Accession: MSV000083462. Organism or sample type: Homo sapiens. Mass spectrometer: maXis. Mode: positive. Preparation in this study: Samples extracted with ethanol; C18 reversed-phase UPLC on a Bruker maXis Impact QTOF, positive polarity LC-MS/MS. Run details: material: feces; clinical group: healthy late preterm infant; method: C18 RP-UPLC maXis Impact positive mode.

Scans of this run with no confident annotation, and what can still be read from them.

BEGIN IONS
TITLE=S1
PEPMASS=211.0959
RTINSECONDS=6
149.060 68 C9H9O2+ (*CCOC(=O)c1ccccc1)
106.036 8
105.034 100 C7H5O+ benzoyl
95.049 17 C6H7O+
77.040 5
END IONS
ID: Likely 2-(2-Hydroxyethoxy)ethyl benzoate, O=C(OCCOCCO)c1ccccc1 (C11H14O4, [M+H]+). Class: Benzene and substituted derivatives. Estimated probability 0.75.
Possible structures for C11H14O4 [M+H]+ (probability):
  0.75 2-(2-Hydroxyethoxy)ethyl benzoate, O=C(OCCOCCO)c1ccccc1
  0.25 other

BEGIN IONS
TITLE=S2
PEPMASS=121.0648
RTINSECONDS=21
121.063 10
106.047 6
105.045 100
104.057 9
103.054 51 C8H7+ (H2O lost)
102.046 7
96.053 10
95.049 80 C6H7O+ (C2H2 lost)
94.043 17
93.069 5
91.054 61 C7H7+ (CH2O lost)
80.051 7
78.041 8
77.040 54
END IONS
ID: Composition C8H9O+; not identified further. This scan alone may not settle the call. Estimated probability 0.97.

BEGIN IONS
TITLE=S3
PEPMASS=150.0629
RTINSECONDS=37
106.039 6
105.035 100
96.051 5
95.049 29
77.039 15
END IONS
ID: Composition C9H9O2+; not identified further. The selected precursor is its M+1 isotope peak.

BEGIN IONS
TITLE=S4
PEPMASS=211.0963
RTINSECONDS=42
149.059 55 C9H9O2+ (*CCOC(=O)c1ccccc1)
109.077 5
106.038 6
105.034 100 C7H5O+ benzoyl
95.051 10
77.039 10 C6H5+ phenyl
END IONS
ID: Likely 2-(2-Hydroxyethoxy)ethyl benzoate, O=C(OCCOCCO)c1ccccc1 (C11H14O4, [M+H]+). Class: Benzene and substituted derivatives. Estimated probability 0.74.
Possible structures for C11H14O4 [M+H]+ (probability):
  0.74 2-(2-Hydroxyethoxy)ethyl benzoate, O=C(OCCOCCO)c1ccccc1
  0.26 other

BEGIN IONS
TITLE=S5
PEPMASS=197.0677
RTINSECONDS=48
197.065 20 C7H9N4O3+ precursor
195.114 4
182.044 7
151.124 8
140.045 100 C5H6N3O2+ (C2H3NO lost)
112.050 8 C4H6N3O+ (C3H3NO2 lost)
98.060 11 C5H8NO+ (C2HN3O2 lost)
END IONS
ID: Tentatively 1,7-dimethyluric acid, Cn1c(=O)[nH]c2[nH]c(=O)n(C)c2c1=O (C7H8N4O3, [M+H]+). Class: Imidazopyrimidines. Estimated probability 0.57.
Possible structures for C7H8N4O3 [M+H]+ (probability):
  0.57 1,7-dimethyluric acid, Cn1c(=O)[nH]c2[nH]c(=O)n(C)c2c1=O
  0.03 6,8-dihydroxy-3,7-dimethylpurin-2-one, Cn1c(=O)[nH]c(=O)c2c1[nH]c(=O)n2C
  0.40 other

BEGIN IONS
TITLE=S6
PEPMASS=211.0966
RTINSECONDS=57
151.040 12 C8H7O3+ (C3H8O lost)
149.060 34 C9H9O2+ (*CCOC(=O)c1ccccc1)
106.039 7
105.034 100 C7H5O+ benzoyl
95.049 10 C6H7O+
END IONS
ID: Likely 2-(2-Hydroxyethoxy)ethyl benzoate, O=C(OCCOCCO)c1ccccc1 (C11H14O4, [M+H]+). Class: Benzene and substituted derivatives. Estimated probability 0.73.
Possible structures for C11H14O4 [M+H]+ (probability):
  0.73 2-(2-Hydroxyethoxy)ethyl benzoate, O=C(OCCOCCO)c1ccccc1
  0.27 other

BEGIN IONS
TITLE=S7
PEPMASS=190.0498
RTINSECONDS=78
163.058 10
162.055 100 C9H8NO2+ (CO lost)
144.044 17 C9H6NO+ (CH2O2 lost)
116.050 21 C8H6N+ (C2H2O3 lost)
109.064 6
89.040 6
END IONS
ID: Likely Kynurenic acid, O=C(O)c1cc(=O)c2ccccc2[nH]1 (C10H7NO3, [M+H]+). Class: Quinolines and derivatives. Estimated probability 0.79.
Possible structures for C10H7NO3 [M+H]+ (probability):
  0.79 Kynurenic acid, O=C(O)c1cc(=O)c2ccccc2[nH]1
  0.05 8-hydroxy-2-quinolinecarboxylic acid, O=C(O)c1ccc2cccc(O)c2n1
  0.16 other

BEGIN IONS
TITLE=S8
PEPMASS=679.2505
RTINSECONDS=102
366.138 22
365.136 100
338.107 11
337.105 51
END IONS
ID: Formula candidates: C35H39N2O12+, score 0.09.

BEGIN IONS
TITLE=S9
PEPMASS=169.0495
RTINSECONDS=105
141.055 31 C7H9O3+ (CO lost)
126.031 22 C6H6O3+•
124.015 6
112.012 5
111.008 100 C5H3O3+ (C3H6O lost)
69.000 10
END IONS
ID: Tentatively 2,6-Dimethoxyquinone, COC1=CC(=O)C=C(OC)C1=O (C8H8O4, [M+H]+). Class: Organooxygen compounds. Estimated probability 0.60.
Possible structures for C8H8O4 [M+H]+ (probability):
  0.60 2,6-Dimethoxyquinone, COC1=CC(=O)C=C(OC)C1=O
  0.14 2,5-Dimethoxy-1,4-benzoquinone, COC1=CC(=O)C(OC)=CC1=O
  0.05 4,5-dimethoxycyclohexa-3,5-diene-1,2-dione, COC1=CC(=O)C(=O)C=C1OC
  0.04 3,5-dimethoxycyclohexa-3,5-diene-1,2-dione, COC1=CC(=O)C(=O)C(OC)=C1
  0.17 other

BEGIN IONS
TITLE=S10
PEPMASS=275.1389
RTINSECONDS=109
275.142 22 C15H19N2O3+ precursor
157.095 7
156.084 5
155.081 100 C7H11N2O2+
121.065 65 C8H9O+
105.043 6
103.052 8
END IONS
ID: Ion C15H19N2O3+, likely [M+H]+ of C15H18N2O3; structure open. This scan alone may not settle the call. Estimated probability 0.75.

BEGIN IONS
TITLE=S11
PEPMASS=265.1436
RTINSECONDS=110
250.144 47
232.133 8
192.101 6
190.122 7
176.106 5
147.082 4 C10H11O+
134.097 12
131.085 5 C10H11+
106.074 8
105.070 100 C8H9+
103.054 4 C8H7+
79.056 5
END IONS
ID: Best ion formula, uncertain: C15H21O4+. Estimated probability 0.50.

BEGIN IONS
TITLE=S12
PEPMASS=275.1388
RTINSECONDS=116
275.139 22 C15H19N2O3+ precursor
229.132 4
219.055 4
188.070 29 C11H10NO2+ (C4H9NO lost)
170.057 16
158.084 12 C10H10N2+•
156.081 5 C11H10N+
155.081 100 C7H11N2O2+
146.060 50 C9H8NO+
144.080 26
139.085 7
132.080 12 C9H10N+
122.067 4
121.065 81 C8H9O+
119.068 4
118.066 12
105.042 5
103.052 5
95.051 6
93.071 9 C7H9+
91.054 8 C7H7+
END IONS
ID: Ion C15H19N2O3+, likely [M+H]+ of C15H18N2O3; structure open. Class: Carboxylic acids and derivatives. This scan alone may not settle the call. Estimated probability 0.90.
Possible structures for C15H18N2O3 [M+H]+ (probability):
  0.17 CC(=O)CCNC(Cc1c[nH]c2ccccc12)C(=O)O (in silico)
  0.83 other

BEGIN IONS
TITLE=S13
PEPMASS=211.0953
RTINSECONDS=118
193.135 5
149.059 49 C9H9O2+ (C2H6O2 lost)
106.038 7
105.034 100 C7H5O+
95.050 11 C6H7O+
END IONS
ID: Best ion formula, uncertain: C11H15O4+. This scan alone may not settle the call. Estimated probability 0.58.
Possible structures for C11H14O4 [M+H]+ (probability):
  0.40 2-(2-Hydroxyethoxy)ethyl benzoate, O=C(OCCOCCO)c1ccccc1
  0.60 other

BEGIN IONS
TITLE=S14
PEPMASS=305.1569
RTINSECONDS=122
305.157 100 C12H26NaO7+ precursor
231.095 1
217.036 1
163.030 1
160.992 1
153.061 1
137.060 13 C8H9O2+
105.032 1
END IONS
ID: Likely Hexaethylene glycol, OCCOCCOCCOCCOCCOCCO (C12H26O7, [M+Na]+). This ion alone may not settle the call. Estimated probability 0.75.

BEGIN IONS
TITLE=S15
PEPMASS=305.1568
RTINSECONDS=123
305.157 100 C12H26NaO7+ precursor
217.042 1
215.022 2
153.066 1
149.012 1
138.064 1
137.060 13 C8H9O2+
122.035 1
105.034 2 C7H5O+
END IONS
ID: Likely Hexaethylene glycol, OCCOCCOCCOCCOCCOCCO (C12H26O7, [M+Na]+). This ion alone may not settle the call. Estimated probability 0.75.
